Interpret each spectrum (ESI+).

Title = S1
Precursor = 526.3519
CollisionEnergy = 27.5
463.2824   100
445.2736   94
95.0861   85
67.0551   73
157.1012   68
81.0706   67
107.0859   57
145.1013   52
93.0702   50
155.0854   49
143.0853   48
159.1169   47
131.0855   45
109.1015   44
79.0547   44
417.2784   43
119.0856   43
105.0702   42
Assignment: Ion C32H48NO5+, likely [M+NH4]+ of C32H44O5; structure open.
Peak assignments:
  445.2736: C30H37O3+ (C2H11NO2 lost)
  417.2784: C29H37O2+ (C3H11NO3 lost)
  159.1169: C12H15+
  157.1012: C12H13+
  155.0854: C12H11+
  145.1013: C11H13+
  143.0853: C11H11+
  131.0855: C10H11+
  119.0856: C9H11+
  109.1015: C8H13+
  107.0859: C8H11+
  105.0702: C8H9+
  95.0861: C7H11+
  93.0702: C7H9+
  81.0706: C6H9+
  79.0547: C6H7+
  67.0551: C5H7+

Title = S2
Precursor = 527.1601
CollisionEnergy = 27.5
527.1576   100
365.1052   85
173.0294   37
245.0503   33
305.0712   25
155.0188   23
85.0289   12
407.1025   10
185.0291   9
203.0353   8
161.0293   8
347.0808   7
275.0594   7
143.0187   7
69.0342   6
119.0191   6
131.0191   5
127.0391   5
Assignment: Fragments with one fitting formula: 127.0391 C6H7O3+, 85.0289 C4H5O2+. Formula: undetermined. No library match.

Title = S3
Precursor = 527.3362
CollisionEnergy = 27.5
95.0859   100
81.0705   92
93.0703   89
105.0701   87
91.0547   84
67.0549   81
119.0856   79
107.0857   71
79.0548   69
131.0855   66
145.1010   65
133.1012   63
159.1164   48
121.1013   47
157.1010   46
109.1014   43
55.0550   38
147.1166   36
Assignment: Best ion formula, uncertain: C32H47O6+.
Peak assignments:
  159.1164: C12H15+
  157.1010: C12H13+
  147.1166: C11H15+
  145.1010: C11H13+
  133.1012: C10H13+
  131.0855: C10H11+
  121.1013: C9H13+
  119.0856: C9H11+
  109.1014: C8H13+
  107.0857: C8H11+
  105.0701: C8H9+
  95.0859: C7H11+
  93.0703: C7H9+
  91.0547: C7H7+
  81.0705: C6H9+
  79.0548: C6H7+
  67.0549: C5H7+
  55.0550: C4H7+

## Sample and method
Organism listed for the study: Kadsura longipedunculata
MS platform: Q Exactive
Data set: Reference metabolome of Kadsura longipedunculata, several tissues, redundant spectra removed
